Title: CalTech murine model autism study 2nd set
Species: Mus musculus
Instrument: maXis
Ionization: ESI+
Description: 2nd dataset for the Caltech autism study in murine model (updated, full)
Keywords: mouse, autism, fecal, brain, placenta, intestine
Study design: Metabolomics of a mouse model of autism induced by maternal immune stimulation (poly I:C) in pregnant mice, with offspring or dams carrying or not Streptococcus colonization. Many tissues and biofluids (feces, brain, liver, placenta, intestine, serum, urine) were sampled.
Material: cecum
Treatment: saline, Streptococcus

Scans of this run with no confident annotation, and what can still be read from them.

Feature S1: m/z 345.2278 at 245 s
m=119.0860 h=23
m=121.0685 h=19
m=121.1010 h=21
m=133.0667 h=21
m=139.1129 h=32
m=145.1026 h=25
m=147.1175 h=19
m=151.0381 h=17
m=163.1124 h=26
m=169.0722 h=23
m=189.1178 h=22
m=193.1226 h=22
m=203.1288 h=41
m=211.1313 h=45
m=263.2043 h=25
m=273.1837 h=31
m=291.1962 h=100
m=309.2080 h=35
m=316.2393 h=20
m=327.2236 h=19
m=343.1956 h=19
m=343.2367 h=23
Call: Likely formula C18H32O6 ([M+H]+, ion C18H33O6+).

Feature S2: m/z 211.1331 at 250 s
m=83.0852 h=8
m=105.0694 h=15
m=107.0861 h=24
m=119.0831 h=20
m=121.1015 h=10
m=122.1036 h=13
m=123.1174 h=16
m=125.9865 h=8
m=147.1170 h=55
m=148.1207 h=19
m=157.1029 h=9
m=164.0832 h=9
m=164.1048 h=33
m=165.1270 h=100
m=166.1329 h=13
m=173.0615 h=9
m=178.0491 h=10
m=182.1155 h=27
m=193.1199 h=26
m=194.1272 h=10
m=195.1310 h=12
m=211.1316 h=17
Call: Likely formula C12H18O3 ([M+H]+, ion C12H19O3+). Estimated probability 0.75.
Peaks: 211.1316 precursor; 165.1270 C11H17O+ (loss of CH2O2); 147.1170 C11H15+ (loss of CH2O2 + H2O); 123.1174 C9H15+ (loss of C3H4O3); 121.1015 C9H13+ (loss of C3H6O3); 107.0861 C8H11+ (loss of C4H8O3); 105.0694 C8H9+ (loss of C4H10O3); 83.0852 C6H11+ (loss of C6H8O3)

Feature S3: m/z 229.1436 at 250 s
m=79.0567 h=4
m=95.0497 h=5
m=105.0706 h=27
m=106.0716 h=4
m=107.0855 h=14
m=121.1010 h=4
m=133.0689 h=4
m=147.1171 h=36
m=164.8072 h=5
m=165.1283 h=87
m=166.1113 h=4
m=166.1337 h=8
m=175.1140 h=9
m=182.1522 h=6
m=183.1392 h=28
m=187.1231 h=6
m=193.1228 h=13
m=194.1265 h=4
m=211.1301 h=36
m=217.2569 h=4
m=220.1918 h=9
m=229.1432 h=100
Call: Likely formula C12H20O4 ([M+H]+, ion C12H21O4+). Estimated probability 0.77.
Peaks: 229.1432 precursor; 193.1228 C12H17O2+ (loss of 2 H2O); 183.1392 C11H19O2+ (loss of CH2O2); 165.1283 C11H17O+ (loss of CH2O2 + H2O); 147.1171 C11H15+ (loss of CH6O4); 121.1010 C9H13+ (loss of C3H8O4); 107.0855 C8H11+ (loss of C4H10O4); 105.0706 C8H9+ (loss of C4H12O4); 95.0497 C6H7O+ (loss of C6H14O3)

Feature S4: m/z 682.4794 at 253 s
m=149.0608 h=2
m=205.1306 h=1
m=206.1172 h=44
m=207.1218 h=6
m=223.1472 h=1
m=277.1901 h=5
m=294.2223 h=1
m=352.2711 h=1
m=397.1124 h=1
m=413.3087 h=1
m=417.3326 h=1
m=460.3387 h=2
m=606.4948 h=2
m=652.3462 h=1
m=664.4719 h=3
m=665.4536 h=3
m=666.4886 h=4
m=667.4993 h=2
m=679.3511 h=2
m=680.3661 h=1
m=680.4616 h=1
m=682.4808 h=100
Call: Ranked ion formulas (unconfirmed): C40H64N3O6+ 0.33.

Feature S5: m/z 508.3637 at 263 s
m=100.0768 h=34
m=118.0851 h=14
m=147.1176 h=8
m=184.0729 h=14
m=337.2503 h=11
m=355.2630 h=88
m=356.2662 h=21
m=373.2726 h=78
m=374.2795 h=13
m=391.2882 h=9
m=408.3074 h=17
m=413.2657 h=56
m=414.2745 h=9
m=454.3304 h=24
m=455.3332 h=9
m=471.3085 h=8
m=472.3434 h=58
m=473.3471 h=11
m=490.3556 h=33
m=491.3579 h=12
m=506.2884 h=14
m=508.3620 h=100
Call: Ion formula probably C29H50NO6+. Class: Steroids and steroid derivatives. Estimated probability 0.81.
Peaks: 508.3620 precursor; 490.3556 C29H48NO5+ (loss of H2O); 472.3434 C29H46NO4+ (loss of 2 H2O); 454.3304 C29H44NO3+ (loss of 3 H2O); 414.2745 C26H38O4+•; 391.2882 C27H37NO+•; 374.2795 C24H38O3+•; 373.2726 C24H37O3+ (loss of C5H13NO3); 184.0729 C9H12O4+•; 147.1176 C11H15+; 100.0768 C5H10NO+

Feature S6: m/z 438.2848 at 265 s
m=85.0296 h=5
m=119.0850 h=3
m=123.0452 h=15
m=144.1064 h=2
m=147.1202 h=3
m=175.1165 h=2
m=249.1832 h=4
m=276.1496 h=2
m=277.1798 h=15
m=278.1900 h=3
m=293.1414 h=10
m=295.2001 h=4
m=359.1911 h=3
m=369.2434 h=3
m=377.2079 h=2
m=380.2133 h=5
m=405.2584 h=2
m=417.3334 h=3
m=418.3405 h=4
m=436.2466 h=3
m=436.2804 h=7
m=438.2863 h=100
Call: Ion formula probably C24H40NO6+.

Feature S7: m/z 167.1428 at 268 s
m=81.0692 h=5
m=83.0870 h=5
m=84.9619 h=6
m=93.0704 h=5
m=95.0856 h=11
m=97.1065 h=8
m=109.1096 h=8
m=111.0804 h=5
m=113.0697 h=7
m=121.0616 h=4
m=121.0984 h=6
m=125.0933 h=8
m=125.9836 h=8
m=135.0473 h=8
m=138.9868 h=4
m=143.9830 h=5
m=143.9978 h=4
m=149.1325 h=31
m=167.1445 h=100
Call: Likely formula C11H18O ([M+H]+, ion C11H19O+).

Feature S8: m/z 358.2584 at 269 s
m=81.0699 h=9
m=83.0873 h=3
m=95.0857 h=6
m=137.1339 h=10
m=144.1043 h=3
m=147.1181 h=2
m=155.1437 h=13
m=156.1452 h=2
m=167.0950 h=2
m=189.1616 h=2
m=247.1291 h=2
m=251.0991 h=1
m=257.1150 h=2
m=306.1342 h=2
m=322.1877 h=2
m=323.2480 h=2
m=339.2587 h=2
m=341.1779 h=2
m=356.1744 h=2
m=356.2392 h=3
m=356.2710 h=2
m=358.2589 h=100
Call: Ion formula probably C19H36NO5+. A better scan would help confirm this. Estimated probability 0.80.
Peaks: 358.2589 precursor; 323.2480 C19H33NO3+•; 167.0950 C9H13NO2+•; 155.1437 C10H19O+; 147.1181 C11H15+; 137.1339 C10H17+; 95.0857 C7H11+; 81.0699 C6H9+

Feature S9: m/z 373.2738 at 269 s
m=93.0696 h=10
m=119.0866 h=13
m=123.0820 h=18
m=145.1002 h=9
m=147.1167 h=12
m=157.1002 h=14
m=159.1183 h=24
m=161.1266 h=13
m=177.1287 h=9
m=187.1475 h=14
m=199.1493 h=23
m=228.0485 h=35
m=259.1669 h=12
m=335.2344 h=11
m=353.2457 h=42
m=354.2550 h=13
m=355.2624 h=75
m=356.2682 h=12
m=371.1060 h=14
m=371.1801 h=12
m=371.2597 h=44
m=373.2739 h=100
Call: The ion is C24H37O3+.

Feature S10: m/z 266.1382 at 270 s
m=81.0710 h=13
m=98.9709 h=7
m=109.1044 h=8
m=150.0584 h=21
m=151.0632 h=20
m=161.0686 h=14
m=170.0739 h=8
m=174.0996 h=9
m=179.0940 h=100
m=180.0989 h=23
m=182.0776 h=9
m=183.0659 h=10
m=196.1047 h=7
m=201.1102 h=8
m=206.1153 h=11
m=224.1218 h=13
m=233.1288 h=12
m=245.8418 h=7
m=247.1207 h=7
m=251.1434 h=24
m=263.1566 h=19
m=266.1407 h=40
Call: Ion formula probably C14H20NO4+. Estimated probability 0.62.
Peaks: 266.1407 precursor; 183.0659 C9H11O4+ (loss of C5H9N); 179.0940 C10H13NO2+•; 151.0632 C8H9NO2+•; 81.0710 C6H9+ (loss of C8H11NO4)

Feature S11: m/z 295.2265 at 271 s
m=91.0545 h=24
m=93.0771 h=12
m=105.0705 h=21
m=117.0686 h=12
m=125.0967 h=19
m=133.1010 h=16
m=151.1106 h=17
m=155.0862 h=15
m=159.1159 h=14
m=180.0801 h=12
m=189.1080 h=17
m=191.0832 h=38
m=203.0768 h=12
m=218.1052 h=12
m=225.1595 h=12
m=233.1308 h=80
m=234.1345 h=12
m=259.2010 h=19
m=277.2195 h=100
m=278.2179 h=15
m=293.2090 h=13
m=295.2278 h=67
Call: The ion is C18H31O3+.

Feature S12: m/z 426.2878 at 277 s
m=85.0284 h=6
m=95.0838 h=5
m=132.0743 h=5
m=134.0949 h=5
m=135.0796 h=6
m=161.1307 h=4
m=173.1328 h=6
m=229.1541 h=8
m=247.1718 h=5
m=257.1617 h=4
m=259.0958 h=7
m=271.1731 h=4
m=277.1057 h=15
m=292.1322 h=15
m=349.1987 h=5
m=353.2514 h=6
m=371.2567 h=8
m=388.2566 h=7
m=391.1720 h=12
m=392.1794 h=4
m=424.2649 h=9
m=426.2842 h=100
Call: Low-mass fragments fit 173.1328 C13H17+, 85.0284 C4H5O2+.

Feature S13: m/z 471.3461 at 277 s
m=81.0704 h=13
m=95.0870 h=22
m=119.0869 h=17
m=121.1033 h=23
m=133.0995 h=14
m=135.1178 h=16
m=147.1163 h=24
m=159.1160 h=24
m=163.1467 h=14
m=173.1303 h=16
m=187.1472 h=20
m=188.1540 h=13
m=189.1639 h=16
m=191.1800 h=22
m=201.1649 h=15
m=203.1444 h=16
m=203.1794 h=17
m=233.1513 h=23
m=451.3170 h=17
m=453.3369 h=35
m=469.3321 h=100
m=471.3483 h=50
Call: The ion is C30H47O4+. Estimated probability 0.97.
Peaks: 471.3483 precursor; 453.3369 C30H45O3+ (loss of H2O); 203.1794 C15H23+; 203.1444 C14H19O+; 201.1649 C15H21+; 191.1800 C14H23+; 189.1639 C14H21+; 187.1472 C14H19+; 159.1160 C12H15+; 147.1163 C11H15+; 135.1178 C10H15+; 119.0869 C9H11+; 95.0870 C7H11+; 81.0704 C6H9+

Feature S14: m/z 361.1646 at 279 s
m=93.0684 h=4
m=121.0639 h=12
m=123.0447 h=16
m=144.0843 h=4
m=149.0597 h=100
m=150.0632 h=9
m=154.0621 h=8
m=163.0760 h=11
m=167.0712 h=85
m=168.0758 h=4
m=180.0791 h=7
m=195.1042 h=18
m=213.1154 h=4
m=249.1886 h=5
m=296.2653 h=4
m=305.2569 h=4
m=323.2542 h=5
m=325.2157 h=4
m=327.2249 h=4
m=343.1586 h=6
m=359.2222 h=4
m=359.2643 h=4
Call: Likely formula C20H24O6 ([M+H]+, ion C20H25O6+). Estimated probability 0.84.
Peaks: 167.0712 C9H11O3+ (loss of C11H14O3); 163.0760 C10H11O2+ (loss of C10H14O4); 149.0597 C9H9O2+; 123.0447 C7H7O2+; 121.0639 C8H9O+

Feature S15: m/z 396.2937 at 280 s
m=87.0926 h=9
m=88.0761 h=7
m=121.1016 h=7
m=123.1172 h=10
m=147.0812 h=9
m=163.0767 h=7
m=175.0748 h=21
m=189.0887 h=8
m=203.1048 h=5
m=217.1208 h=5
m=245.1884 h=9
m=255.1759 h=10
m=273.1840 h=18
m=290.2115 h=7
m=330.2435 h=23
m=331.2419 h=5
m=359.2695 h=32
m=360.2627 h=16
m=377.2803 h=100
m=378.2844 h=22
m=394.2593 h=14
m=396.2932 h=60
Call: Ranked ion formulas (unconfirmed): C19H42NO7+ 0.52. Under C19H42NO7+: main product ions: 175.0748 C11H11O2+, 163.0767 C10H11O2+, 147.0812 C10H11O+, 123.1172 C9H15+, 121.1016 C9H13+, 88.0761 C4H10NO+.
